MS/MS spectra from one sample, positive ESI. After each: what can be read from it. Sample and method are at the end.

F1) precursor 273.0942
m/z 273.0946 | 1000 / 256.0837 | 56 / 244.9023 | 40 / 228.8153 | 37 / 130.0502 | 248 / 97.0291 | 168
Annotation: Fragments with one fitting formula: 130.0502 C5H8NO3+. Elutes at 11.5 min.

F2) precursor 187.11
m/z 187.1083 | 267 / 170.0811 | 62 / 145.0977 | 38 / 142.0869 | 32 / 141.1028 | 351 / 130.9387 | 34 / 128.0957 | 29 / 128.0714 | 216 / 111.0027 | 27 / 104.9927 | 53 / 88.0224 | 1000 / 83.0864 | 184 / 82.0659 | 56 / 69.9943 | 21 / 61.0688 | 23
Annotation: Fragments with one fitting formula: 83.0864 C6H11+, 82.0659 C5H8N+. Elutes at 11.6 min.

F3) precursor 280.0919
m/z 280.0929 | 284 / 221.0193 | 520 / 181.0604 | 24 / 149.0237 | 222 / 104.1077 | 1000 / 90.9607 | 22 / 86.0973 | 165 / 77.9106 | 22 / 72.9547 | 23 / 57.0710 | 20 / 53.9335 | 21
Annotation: Fragments with one fitting formula: 86.0973 C5H12N+. Elutes at 11.6 min.

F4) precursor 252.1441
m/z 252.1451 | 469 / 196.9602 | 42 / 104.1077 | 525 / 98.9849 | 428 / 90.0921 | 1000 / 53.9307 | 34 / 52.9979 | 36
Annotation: Fragments with one fitting formula: 104.1077 C5H14NO+, 90.0921 C4H12NO+. Elutes at 11.6 min.

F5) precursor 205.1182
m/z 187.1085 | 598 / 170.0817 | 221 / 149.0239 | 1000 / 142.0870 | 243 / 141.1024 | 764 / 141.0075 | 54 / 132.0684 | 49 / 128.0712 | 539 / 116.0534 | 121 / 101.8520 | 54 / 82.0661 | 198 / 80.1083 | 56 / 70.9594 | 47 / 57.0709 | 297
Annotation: Fragments with one fitting formula: 82.0661 C5H8N+, 57.0709 C4H9+. Elutes at 11.7 min.

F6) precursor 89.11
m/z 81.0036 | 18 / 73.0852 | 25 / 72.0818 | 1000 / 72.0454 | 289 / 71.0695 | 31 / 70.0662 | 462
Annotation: Fragments with one fitting formula: 72.0818 C4H10N+. Elutes at 11.9 min.

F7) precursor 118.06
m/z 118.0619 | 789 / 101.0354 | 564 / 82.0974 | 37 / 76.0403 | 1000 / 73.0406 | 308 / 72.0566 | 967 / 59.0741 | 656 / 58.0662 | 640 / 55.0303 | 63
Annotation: No confident match or formula. Elutes at 11.9 min.

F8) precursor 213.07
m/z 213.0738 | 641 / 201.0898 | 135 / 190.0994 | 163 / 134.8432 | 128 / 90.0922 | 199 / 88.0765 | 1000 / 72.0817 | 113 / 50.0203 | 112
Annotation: Fragments with one fitting formula: 88.0765 C4H10NO+, 72.0817 C4H10N+. Elutes at 12.1 min.

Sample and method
Source: Bradyrhizobium
Instrument: Q Exactive
Study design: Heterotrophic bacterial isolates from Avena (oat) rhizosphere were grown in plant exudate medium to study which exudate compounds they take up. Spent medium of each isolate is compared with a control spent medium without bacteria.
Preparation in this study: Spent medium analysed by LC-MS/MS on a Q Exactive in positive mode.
Sample metadata: treatment: bacterial isolate incubation in plant exudates; method: Q Exactive, positive mode, LC-MS/MS; strain: URHA0013; material: spent medium
Dataset: Avena isolates exudates uptake
